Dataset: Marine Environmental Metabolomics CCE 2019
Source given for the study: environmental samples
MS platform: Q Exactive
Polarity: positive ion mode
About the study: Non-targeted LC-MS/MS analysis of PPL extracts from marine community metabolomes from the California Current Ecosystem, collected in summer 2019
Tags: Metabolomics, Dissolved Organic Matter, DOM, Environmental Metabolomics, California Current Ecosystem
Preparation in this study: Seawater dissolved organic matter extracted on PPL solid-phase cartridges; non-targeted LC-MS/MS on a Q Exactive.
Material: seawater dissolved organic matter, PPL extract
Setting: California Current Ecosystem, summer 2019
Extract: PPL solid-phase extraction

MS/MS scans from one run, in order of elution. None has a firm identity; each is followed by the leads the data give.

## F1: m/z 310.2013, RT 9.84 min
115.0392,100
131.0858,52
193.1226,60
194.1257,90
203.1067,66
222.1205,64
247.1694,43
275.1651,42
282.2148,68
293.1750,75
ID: Best ion formula, uncertain: C17H28NO4+. Confidence 0.84.
Peak assignments: m/z 115.0392 C5H7O3+ | m/z 131.0858 C10H11+ | m/z 193.1226 C12H17O2+ | m/z 247.1694 C16H23O2+ (loss of CH5NO2) | m/z 275.1651 C17H23O3+ (loss of H2O + NH3) | m/z 293.1750 C17H25O4+ (loss of NH3)

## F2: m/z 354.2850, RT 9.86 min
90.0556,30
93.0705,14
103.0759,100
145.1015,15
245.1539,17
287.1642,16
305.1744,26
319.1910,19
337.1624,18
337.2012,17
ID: Fragments with one fitting formula: 145.1015 C11H13+, 103.0759 C5H11O2+, 93.0705 C7H9+, 90.0556 C3H8NO2+.

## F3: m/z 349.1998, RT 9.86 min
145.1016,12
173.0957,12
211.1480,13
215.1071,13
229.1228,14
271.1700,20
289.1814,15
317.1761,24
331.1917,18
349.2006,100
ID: Best ion formula, uncertain: C20H29O5+. Confidence 0.54.
Peak assignments: m/z 145.1016 C11H13+ | m/z 173.0957 C12H13O+ | m/z 211.1480 C16H19+ | m/z 215.1071 C14H15O2+ | m/z 229.1228 C15H17O2+ | m/z 271.1700 C18H23O2+ (loss of C2H6O3) | m/z 289.1814 C18H25O3+ (loss of C2H4O2) | m/z 317.1761 C19H25O4+ (loss of CH4O) | m/z 331.1917 C20H27O4+ (loss of H2O) | m/z 349.2006 C20H29O5+ (precursor)

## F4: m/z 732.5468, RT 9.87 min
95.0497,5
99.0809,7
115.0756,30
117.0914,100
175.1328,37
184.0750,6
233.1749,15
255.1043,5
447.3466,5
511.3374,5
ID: Likely PPG (12), CC(O)COC(C)COC(C)COC(C)COC(C)COC(C)COC(C)COC(C)COC(C)COC(C)COC(C)COC(C)CO (C36H74O13, [M+NH4]+). Likely class: Organooxygen compounds. Confidence 0.87.
Peak assignments: m/z 95.0497 C6H7O+ | m/z 99.0809 C6H11O+ | m/z 115.0756 C6H11O2+ | m/z 117.0914 C6H13O2+ | m/z 175.1328 C9H19O3+ | m/z 233.1749 C12H25O4+
Candidates for C36H74O13 [M+NH4]+, with the chance of each: PPG (12), CC(O)COC(C)COC(C)COC(C)COC(C)COC(C)COC(C)COC(C)COC(C)COC(C)COC(C)COC(C)CO 0.87 | none of these 0.13

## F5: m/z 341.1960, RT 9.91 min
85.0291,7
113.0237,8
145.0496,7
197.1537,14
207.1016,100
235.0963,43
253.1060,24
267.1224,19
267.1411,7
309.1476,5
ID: Ion C18H29O6+, likely [M+H]+ of C18H28O6; structure open. Confidence 0.88.
Peak assignments: m/z 85.0291 C4H5O2+ | m/z 113.0237 C5H5O3+ | m/z 145.0496 C6H9O4+ | m/z 197.1537 C12H21O2+ | m/z 207.1016 C12H15O3+

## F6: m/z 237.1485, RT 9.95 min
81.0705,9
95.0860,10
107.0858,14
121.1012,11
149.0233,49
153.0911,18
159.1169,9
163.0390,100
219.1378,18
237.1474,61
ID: Losses from the precursor: H2O to 219.1378. Fragments with one fitting formula: 159.1169 C12H15+, 121.1012 C9H13+, 107.0858 C8H11+, 95.0860 C7H11+, 81.0705 C6H9+.

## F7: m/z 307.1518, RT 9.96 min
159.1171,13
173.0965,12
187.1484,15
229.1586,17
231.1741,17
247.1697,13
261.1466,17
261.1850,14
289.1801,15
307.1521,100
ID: Ion C15H24NaO5+, likely [M+Na]+ of C15H24O5; structure open. Confidence 0.82.
Peak assignments: m/z 159.1171 C12H15+ | m/z 173.0965 C12H13O+ | m/z 187.1484 C14H19+ | m/z 261.1466 C14H22NaO3+ (loss of CH2O2) | m/z 307.1521 C15H24NaO5+ (precursor)

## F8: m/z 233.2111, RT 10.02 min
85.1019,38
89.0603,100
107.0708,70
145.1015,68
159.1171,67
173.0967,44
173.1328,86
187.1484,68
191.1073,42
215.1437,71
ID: Tentatively 2-(2-nonoxyethoxy)ethanol, CCCCCCCCCOCCOCCO or a related isomer (C13H28O3, [M+H]+).
